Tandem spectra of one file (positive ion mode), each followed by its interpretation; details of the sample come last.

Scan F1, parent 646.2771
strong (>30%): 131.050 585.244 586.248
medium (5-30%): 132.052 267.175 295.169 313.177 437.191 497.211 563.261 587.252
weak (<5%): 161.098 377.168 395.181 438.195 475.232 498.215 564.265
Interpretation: Ion formula probably C33H44NO12+. A better scan would help confirm this. Some main peaks are unassigned, so the spectrum may be mixed. It comes off at 5.9 min.

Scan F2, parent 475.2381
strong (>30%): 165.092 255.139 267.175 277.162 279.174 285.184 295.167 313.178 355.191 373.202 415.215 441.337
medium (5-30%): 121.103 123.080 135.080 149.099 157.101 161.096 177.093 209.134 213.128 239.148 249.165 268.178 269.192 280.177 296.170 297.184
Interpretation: Ion formula probably C26H35O8+. May be an in-source fragment. It comes off at 6.1 min.
Annotated peaks: 123.080: C8H11O+; 135.080: C9H11O+; 157.101: C12H13+; 161.096: C11H13O+; 165.092: C10H13O2+; 209.134: C16H17+; 213.128: C15H17O+; 239.148: C10H23O6+; 249.165: C19H21+; 255.139: C17H19O2+; 267.175: C19H23O+; 269.192: C19H25O+; 277.162: C13H25O6+; 279.174: C20H23O+; 285.184: C19H25O2+; 297.184: C20H25O2+; 355.191: C22H27O4+; 373.202: C22H29O5+; 415.215: C24H31O6+ loss of C2H4O2

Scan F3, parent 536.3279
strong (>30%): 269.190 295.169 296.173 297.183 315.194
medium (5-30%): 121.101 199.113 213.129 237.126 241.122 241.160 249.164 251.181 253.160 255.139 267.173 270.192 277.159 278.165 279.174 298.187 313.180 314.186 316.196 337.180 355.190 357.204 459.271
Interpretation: Ion formula probably C29H46NO8+. A better scan would help confirm this. It comes off at 6.1 min.
Annotated peaks: 121.101: C9H13+; 199.113: C14H15O+; 213.129: C15H17O+; 237.126: C17H17O+; 241.122: C16H17O2+; 241.160: C17H21O+; 249.164: C19H21+; 251.181: C19H23+; 253.160: C18H21O+; 255.139: C17H19O2+; 267.173: C19H23O+; 269.190: C19H25O+; 277.159: C20H21O+; 279.174: C20H23O+; 297.183: C20H25O2+; 315.194: C20H27O3+; 357.204: C22H29O4+; 459.271: C27H39O6+ loss of C2H7NO2

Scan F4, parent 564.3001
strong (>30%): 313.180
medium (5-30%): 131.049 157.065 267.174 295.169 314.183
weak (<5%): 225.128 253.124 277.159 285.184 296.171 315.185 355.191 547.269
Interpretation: Ion formula probably C33H42NO7+. It comes off at 6.1 min.
Annotated peaks: 131.049: C9H7O+; 157.065: C11H9O+; 267.174: C19H23O+

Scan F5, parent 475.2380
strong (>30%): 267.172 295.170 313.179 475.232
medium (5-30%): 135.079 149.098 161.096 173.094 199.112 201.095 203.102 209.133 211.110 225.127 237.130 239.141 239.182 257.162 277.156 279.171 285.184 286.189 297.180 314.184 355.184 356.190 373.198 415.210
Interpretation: Ion formula probably C26H35O8+. May be an in-source fragment. It comes off at 6.1 min.
Annotated peaks: 135.079: C9H11O+; 149.098: C10H13O+; 161.096: C11H13O+; 173.094: C12H13O+; 199.112: C14H15O+; 209.133: C16H17+; 211.110: C15H15O+; 225.127: C16H17O+; 237.130: C10H21O6+; 239.141: C17H19O+; 239.182: C18H23+; 267.172: C19H23O+; 277.156: C20H21O+; 279.171: C20H23O+; 285.184: C19H25O2+; 373.198: C22H29O5+; 415.210: C24H31O6+ loss of C2H4O2; 475.232: C26H35O8+ (precursor)

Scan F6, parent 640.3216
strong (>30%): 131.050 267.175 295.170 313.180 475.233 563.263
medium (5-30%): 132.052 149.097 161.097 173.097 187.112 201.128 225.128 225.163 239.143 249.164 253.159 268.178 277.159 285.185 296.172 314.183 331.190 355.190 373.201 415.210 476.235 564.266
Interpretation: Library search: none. Ranked ion formulas (unconfirmed): C32H51NO10P+ (score 0.11, explains 97%). It comes off at 6.1 min.

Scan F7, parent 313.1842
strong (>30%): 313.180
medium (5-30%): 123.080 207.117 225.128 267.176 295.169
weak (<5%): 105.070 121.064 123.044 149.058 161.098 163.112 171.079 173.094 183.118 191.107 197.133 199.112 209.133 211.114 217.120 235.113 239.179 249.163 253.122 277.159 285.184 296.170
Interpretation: Ion formula probably C20H25O3+. It comes off at 6.1 min.
Annotated peaks: 105.070: C8H9+; 121.064: C8H9O+; 123.044: C7H7O2+; 123.080: C8H11O+; 149.058: C9H9O2+; 163.112: C11H15O+; 171.079: C12H11O+; 173.094: C12H13O+; 183.118: C14H15+; 191.107: C12H15O2+; 197.133: C15H17+; 199.112: C14H15O+; 207.117: C16H15+; 209.133: C16H17+; 211.114: C15H15O+; 217.120: C14H17O2+ loss of C6H8O; 225.128: C16H17O+ loss of C4H8O2; 235.113: C17H15O+ loss of C3H10O2; 239.179: C18H23+ loss of C2H2O3; 249.163: C19H21+ loss of CH2O2 + H2O; 253.122: C17H17O2+ loss of C3H8O; 267.176: C19H23O+ loss of CH2O2; 277.159: C20H21O+ loss of 2 H2O; 285.184: C19H25O2+ loss of CO

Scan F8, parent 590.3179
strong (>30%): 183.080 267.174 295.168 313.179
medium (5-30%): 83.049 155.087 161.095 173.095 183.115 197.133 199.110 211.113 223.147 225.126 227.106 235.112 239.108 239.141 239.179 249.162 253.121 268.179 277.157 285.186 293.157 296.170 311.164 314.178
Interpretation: Ion formula probably C28H48NO12+. It comes off at 5.9 min.
Annotated peaks: 83.049: C5H7O+; 155.087: C12H11+; 161.095: C11H13O+; 173.095: C12H13O+; 183.080: C13H11O+; 183.115: C14H15+; 197.133: C15H17+; 199.110: C14H15O+; 211.113: C15H15O+; 223.147: C17H19+; 225.126: C16H17O+; 227.106: C15H15O2+; 235.112: C17H15O+; 239.108: C16H15O2+; 239.141: C17H19O+; 239.179: C18H23+; 249.162: C19H21+; 253.121: C17H17O2+; 267.174: C19H23O+; 277.157: C20H21O+; 285.186: C19H25O2+; 293.157: C13H25O7+; 311.164: C20H23O3+; 314.178: C12H28NO8+

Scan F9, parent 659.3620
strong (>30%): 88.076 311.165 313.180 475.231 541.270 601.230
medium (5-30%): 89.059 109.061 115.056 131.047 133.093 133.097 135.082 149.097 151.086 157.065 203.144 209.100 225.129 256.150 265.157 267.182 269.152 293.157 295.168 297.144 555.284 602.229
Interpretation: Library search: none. No formula scored well. Small ions: 89.059 C4H9O2+, 88.076 C4H10NO+. It comes off at 6.1 min.

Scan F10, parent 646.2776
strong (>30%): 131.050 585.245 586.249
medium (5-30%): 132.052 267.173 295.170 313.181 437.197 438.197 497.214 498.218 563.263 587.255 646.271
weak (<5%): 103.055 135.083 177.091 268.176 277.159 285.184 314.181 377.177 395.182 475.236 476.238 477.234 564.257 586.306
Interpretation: Ion formula probably C33H44NO12+. A better scan would help confirm this. It comes off at 5.9 min.

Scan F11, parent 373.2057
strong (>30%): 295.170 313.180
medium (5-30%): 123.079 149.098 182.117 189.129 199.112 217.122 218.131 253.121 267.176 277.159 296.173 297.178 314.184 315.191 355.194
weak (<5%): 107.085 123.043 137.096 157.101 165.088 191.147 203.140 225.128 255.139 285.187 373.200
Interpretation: Ion C22H29O5+, likely [M+H]+ of C22H28O5; structure open. It comes off at 6.2 min.
Annotated peaks: 107.085: C8H11+; 123.079: C8H11O+; 137.096: C9H13O+; 157.101: C12H13+; 189.129: C13H17O+; 199.112: C14H15O+; 217.122: C14H17O2+; 225.128: C16H17O+; 253.121: C17H17O2+; 267.176: C19H23O+; 277.159: C20H21O+ loss of C2H8O4; 285.187: C19H25O2+ loss of C3H4O3; 315.191: C20H27O3+ loss of C2H2O2; 355.194: C22H27O4+ loss of H2O; 373.200: C22H29O5+ (precursor)

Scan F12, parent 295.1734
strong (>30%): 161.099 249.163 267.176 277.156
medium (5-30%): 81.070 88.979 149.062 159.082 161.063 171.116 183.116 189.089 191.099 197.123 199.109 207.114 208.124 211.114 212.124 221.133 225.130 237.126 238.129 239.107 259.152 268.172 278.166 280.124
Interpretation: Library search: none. No formula scored well. Neutral losses: CO to 267.176, 2 H2O to 259.152. It comes off at 6.2 min.

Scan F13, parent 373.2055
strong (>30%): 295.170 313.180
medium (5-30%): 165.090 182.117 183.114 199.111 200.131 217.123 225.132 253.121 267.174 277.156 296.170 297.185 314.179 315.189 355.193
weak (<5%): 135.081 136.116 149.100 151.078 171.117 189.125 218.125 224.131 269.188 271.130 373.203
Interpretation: Ion formula probably C22H29O5+. It comes off at 6.1 min.
Annotated peaks: 165.090: C10H13O2+; 171.117: C13H15+; 189.125: C13H17O+; 199.111: C14H15O+; 217.123: C14H17O2+; 253.121: C17H17O2+; 267.174: C19H23O+; 269.188: C19H25O+; 277.156: C20H21O+ loss of C2H8O4; 297.185: C20H25O2+ loss of C2H4O3; 355.193: C22H27O4+ loss of H2O; 373.203: C22H29O5+ (precursor)

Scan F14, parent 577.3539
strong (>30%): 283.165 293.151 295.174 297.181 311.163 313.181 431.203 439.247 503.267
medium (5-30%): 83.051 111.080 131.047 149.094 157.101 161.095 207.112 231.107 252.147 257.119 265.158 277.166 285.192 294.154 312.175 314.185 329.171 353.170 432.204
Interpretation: Ion formula probably C31H49N2O8+. Another ion of the same compound would help confirm this. It comes off at 5.8 min.
Annotated peaks: 111.080: C7H11O+; 131.047: C9H7O+; 157.101: C12H13+; 161.095: C11H13O+; 207.112: C11H15N2O2+; 257.119: C16H17O3+; 265.158: C19H21O+; 312.175: C23H22N+; 353.170: C17H25N2O6+; 431.203: C24H31O7+; 432.204: C23H30NO7+; 439.247: C22H35N2O7+; 503.267: C28H39O8+ loss of C3H10N2

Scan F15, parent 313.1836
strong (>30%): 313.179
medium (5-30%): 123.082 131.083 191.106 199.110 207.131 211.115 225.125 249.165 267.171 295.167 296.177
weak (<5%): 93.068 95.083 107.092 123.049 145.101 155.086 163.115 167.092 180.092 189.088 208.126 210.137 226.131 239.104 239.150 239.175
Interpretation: Ion formula probably C20H25O3+. A better scan would help confirm this. It comes off at 5.9 min.
Annotated peaks: 95.083: C7H11+; 123.082: C8H11O+; 145.101: C11H13+; 155.086: C12H11+; 191.106: C12H15O2+; 199.110: C14H15O+; 225.125: C16H17O+ loss of C4H8O2; 239.104: C16H15O2+ loss of C4H10O; 249.165: C19H21+ loss of CH2O2 + H2O; 267.171: C19H23O+ loss of CH2O2

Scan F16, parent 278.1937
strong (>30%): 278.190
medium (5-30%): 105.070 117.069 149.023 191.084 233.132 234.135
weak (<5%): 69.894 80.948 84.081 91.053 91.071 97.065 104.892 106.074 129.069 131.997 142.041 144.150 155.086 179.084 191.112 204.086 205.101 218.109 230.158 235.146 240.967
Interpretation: Composition C20H24N+; not identified further. Likely class: Dibenzocycloheptenes. A better scan would help confirm this. It comes off at 5.9 min.
Annotated peaks: 84.081: C5H10N+; 91.053: C7H7+; 105.070: C8H9+; 117.069: C9H9+; 129.069: C10H9+; 155.086: C12H11+; 179.084: C14H11+ loss of C6H13N; 191.084: C15H11+ loss of C5H13N; 205.101: C16H13+ loss of C4H11N; 233.132: C18H17+ loss of C2H7N; 278.190: C20H24N+ (precursor)

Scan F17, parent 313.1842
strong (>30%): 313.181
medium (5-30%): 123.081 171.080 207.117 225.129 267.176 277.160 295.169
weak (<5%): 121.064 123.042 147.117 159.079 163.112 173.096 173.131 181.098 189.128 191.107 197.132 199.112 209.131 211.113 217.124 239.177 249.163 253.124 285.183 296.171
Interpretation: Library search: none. Ranked ion formulas (unconfirmed): C17H29O3S+ (score 0.37, explains 83%). Neutral losses: CH2O2 to 267.176. It comes off at 6.1 min.

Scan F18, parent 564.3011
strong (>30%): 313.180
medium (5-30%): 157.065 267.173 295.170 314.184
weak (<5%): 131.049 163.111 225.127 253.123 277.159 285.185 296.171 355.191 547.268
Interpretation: Ion formula probably C33H42NO7+. It comes off at 6.1 min.
Annotated peaks: 131.049: C9H7O+; 157.065: C11H9O+; 267.173: C19H23O+; 355.191: C22H27O4+

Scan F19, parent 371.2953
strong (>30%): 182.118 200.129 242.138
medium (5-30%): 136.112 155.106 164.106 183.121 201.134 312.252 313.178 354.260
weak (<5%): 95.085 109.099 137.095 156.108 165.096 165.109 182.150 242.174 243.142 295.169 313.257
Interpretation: Ion formula probably C20H39N2O4+. It comes off at 5.9 min.
Annotated peaks: 136.112: C9H14N+; 137.095: C9H13O+; 155.106: C9H15O2+; 164.106: C10H14NO+; 182.118: C10H16NO2+; 200.129: C10H18NO3+; 242.138: C12H20NO4+; 312.252: C18H34NO3+ loss of C2H5NO; 354.260: C20H36NO4+ loss of NH3

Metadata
Organism: Euphorbia abdelkuri
Mass spectrometer: Maxis II q-TOF
Preparation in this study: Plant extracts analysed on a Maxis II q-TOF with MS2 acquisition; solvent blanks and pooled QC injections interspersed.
Project: Various plant parts
Keywords: Euphorbia, LC-MS
